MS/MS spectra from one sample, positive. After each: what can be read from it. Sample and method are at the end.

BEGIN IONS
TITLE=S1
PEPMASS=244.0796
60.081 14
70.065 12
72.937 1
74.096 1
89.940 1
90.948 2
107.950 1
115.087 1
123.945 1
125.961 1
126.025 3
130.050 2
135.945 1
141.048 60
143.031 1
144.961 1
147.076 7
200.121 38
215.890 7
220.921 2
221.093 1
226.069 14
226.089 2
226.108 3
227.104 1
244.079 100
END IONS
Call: Likely formula C8H15NO6 ([M+Na]+, ion C8H15NNaO6+). RT = 0.9 min

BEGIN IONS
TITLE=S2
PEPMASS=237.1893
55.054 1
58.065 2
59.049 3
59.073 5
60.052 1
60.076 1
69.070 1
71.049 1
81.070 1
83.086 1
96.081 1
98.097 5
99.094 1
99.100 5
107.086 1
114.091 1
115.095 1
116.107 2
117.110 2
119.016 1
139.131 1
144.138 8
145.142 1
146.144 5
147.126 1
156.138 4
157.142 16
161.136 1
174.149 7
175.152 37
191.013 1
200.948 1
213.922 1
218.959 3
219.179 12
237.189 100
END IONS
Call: Ion formula C11H26NO4+; adduct and structure open. What was isolated is the M+1 isotope of that ion. RT = 1.8 min

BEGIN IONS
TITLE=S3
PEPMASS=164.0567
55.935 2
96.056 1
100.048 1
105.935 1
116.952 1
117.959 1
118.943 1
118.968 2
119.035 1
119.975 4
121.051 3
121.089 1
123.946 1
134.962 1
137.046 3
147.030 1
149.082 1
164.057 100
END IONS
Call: Ion formula C6H6N5O+; adduct and structure open. RT = 2.1 min

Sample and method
Source given for the study: Cyanobacteria
Acquired on: Q Exactive
Study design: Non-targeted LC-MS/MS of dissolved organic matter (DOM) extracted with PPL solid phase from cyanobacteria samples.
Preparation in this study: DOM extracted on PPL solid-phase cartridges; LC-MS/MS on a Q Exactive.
Material: dissolved organic matter PPL extract
Extract: PPL solid phase extraction
Title: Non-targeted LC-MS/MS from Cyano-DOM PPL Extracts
